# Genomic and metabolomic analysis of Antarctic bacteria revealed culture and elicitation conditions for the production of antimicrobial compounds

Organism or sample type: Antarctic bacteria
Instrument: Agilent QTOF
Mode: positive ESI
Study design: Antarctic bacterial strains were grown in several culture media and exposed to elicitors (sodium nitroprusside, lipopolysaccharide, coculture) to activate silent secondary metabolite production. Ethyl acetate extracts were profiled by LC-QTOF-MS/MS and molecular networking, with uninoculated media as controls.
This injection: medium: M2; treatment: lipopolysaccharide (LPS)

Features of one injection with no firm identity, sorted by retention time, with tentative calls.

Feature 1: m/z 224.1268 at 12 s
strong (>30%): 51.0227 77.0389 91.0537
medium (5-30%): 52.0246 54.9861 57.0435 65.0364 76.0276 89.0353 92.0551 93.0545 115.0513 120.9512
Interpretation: The ion is C12H18NO3+. This scan alone may not settle the call. Estimated probability 0.98.
Peak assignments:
- m/z 51.0227 C4H3+
- m/z 77.0389 C6H5+
- m/z 91.0537 C7H7+
- m/z 93.0545 C3H9O3+

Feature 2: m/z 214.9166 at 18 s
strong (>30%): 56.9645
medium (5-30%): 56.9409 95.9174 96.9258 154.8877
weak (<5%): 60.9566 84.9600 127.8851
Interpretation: Likely inorganic or metal-containing ion. Estimated probability 0.80.

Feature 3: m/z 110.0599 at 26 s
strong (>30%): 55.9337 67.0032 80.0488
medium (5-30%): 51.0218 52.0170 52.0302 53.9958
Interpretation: C6H8NO+; most likely C6H7NO as [M+H]+. No structure assigned. Some main peaks are unassigned, so the spectrum may be mixed.

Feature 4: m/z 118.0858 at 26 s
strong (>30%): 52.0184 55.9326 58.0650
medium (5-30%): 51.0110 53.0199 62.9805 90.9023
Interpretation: Best ion formula, uncertain: C5H12NO2+. Estimated probability 0.89.
Peak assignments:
- m/z 52.0184 C3H2N+ (loss of C2H10O2)
- m/z 58.0650 C3H8N+ (loss of C2H4O2)

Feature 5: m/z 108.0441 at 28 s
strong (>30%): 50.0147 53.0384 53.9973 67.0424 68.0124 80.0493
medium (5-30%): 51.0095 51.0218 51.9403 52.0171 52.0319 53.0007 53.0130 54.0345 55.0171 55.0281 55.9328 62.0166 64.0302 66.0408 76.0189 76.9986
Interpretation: C6H6NO+; most likely C6H5NO as [M+H]+. No structure assigned. Estimated probability 0.86.
Peak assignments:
- m/z 51.0218 C4H3+ (loss of C2H3NO)
- m/z 52.0171 C3H2N+ (loss of C3H4O)
- m/z 53.0007 C3HO+ (loss of C3H5N)
- m/z 53.0384 C4H5+ (loss of C2HNO)
- m/z 53.9973 C2NO+ (loss of C4H6)
- m/z 54.0345 C3H4N+ (loss of C3H2O)
- m/z 55.0171 C3H3O+ (loss of C3H3N)
- m/z 68.0124 C3H2NO+ (loss of C3H4)
- m/z 80.0493 C5H6N+ (loss of CO)

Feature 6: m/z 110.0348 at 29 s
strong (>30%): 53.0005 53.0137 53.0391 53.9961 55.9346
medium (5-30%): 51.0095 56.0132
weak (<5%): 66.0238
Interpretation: Small ions: 56.0132 C2H2NO+, 53.0391 C4H5+, 53.0137 C2HN2+. No confident formula. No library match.

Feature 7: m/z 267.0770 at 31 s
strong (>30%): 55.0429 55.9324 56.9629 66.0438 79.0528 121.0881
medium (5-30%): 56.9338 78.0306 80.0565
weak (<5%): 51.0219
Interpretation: Best ion formula, uncertain: C15H11N2O3+. This scan alone may not settle the call.

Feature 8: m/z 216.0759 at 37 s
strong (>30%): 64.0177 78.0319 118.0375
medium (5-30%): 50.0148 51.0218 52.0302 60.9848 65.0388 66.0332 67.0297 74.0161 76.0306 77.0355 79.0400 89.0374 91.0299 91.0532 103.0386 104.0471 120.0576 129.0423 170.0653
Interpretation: Best ion formula, uncertain: C11H10N3O2+. This scan alone may not settle the call. Estimated probability 0.85.
Peak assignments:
- m/z 51.0218 C4H3+
- m/z 64.0177 C4H2N+
- m/z 65.0388 C5H5+
- m/z 66.0332 C4H4N+
- m/z 67.0297 C3H3N2+
- m/z 89.0374 C7H5+
- m/z 91.0299 C5H3N2+
- m/z 91.0532 C7H7+

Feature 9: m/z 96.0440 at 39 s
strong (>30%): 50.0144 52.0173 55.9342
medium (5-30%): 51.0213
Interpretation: C5H6NO+; most likely C5H5NO as [M+H]+. No structure assigned. Some main peaks are unassigned, so the spectrum may be mixed.

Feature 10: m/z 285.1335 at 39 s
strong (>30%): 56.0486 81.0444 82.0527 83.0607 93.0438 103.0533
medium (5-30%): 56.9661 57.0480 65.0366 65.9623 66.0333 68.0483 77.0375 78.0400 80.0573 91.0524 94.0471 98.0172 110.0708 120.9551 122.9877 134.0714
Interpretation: Small ions: 83.0607 C4H7N2+, 56.0486 C3H6N+. Candidate ion formulas, none certain: C15H17N4O2+ (score 0.37, explains 70%). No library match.

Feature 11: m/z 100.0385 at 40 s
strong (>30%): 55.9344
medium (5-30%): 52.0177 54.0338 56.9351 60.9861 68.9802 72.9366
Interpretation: C4H6NO2+; most likely C4H5NO2 as [M+H]+. No structure assigned. Some main peaks are unassigned, so the spectrum may be mixed.

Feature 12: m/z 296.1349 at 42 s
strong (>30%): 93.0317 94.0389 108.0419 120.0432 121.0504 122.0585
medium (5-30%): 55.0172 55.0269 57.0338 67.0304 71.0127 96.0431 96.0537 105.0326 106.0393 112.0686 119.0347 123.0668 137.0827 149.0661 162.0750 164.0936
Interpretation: [M+H]+ of C12H17N5O4, probably N6,N6-Dimethyladenosine, CN(C)c1ncnc2c1ncn2C1OC(CO)C(O)C1O. This scan alone may not settle the call. Estimated probability 0.73.
Peak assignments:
- m/z 55.0172 C3H3O+
- m/z 57.0338 C3H5O+
- m/z 67.0304 C3H3N2+
- m/z 71.0127 C3H3O2+
- m/z 94.0389 C4H4N3+
- m/z 96.0431 C5H6NO+
- m/z 96.0537 C4H6N3+
- m/z 105.0326 C7H5O+
- m/z 106.0393 C5H4N3+
- m/z 120.0432 C7H6NO+
- m/z 123.0668 C5H7N4+
- m/z 137.0827 C6H9N4+
- m/z 162.0750 C6H12NO4+
Structure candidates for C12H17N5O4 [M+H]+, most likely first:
- N6,N6-Dimethyladenosine, CN(C)c1ncnc2c1ncn2C1OC(CO)C(O)C1O 73%
- CN(C)c1ncnc2c1cnn2C1OC(CO)C(O)C1O 4%
- something else 23%

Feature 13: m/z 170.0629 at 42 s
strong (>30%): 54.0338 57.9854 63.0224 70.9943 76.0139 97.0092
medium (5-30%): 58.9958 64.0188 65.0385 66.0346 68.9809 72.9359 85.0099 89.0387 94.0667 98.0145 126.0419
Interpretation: The ion is C8H12NOS+. This scan alone may not settle the call. Estimated probability 0.93.
Peak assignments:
- m/z 54.0338 C3H4N+
- m/z 58.9958 C2H3S+
- m/z 63.0224 C5H3+
- m/z 64.0188 C4H2N+
- m/z 65.0385 C5H5+
- m/z 66.0346 C4H4N+
- m/z 70.9943 C3H3S+ (loss of C5H9NO)
- m/z 85.0099 C4H5S+ (loss of C4H7NO)
- m/z 89.0387 C7H5+ (loss of CH7NOS)
- m/z 97.0092 C5H5S+ (loss of C3H7NO)

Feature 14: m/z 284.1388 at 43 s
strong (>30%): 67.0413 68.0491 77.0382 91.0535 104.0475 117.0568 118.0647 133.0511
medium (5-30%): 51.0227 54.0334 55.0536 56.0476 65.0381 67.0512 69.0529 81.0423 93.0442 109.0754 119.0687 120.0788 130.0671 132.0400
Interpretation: C16H18N3O2+; most likely C16H17N3O2 as [M+H]+. No structure assigned. Estimated probability 0.78.
Peak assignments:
- m/z 51.0227 C4H3+
- m/z 54.0334 C3H4N+
- m/z 55.0536 C4H7+
- m/z 65.0381 C5H5+
- m/z 68.0491 C4H6N+
- m/z 77.0382 C6H5+
- m/z 91.0535 C7H7+
- m/z 93.0442 C5H5N2+
- m/z 104.0475 C7H6N+
- m/z 109.0754 C6H9N2+
- m/z 118.0647 C8H8N+
- m/z 120.0788 C8H10N+

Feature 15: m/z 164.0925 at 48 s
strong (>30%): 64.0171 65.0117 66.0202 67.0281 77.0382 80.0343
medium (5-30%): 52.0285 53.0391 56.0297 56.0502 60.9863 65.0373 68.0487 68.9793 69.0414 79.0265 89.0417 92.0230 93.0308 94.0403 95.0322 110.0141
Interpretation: C7H10N5+; most likely C7H9N5 as [M+H]+. No structure assigned. Estimated probability 0.87.
Peak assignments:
- m/z 53.0391 C4H5+
- m/z 56.0502 C3H6N+
- m/z 64.0171 C4H2N+
- m/z 65.0117 C3HN2+ (loss of C4H9N3)
- m/z 67.0281 C3H3N2+ (loss of C4H7N3)
- m/z 68.0487 C4H6N+ (loss of C3H4N4)
- m/z 92.0230 C4H2N3+ (loss of C3H8N2)
- m/z 94.0403 C4H4N3+ (loss of C3H6N2)
Structure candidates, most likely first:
- 6-dimethylaminopurine, CN(C)c1ncnc2nc[nH]c12 as [M+H]+ 19%
- 3,9-dimethyladenine, Cn1cnc2c(N)nc[n+](C)c21 as [M]+ 3%
- something else 78%
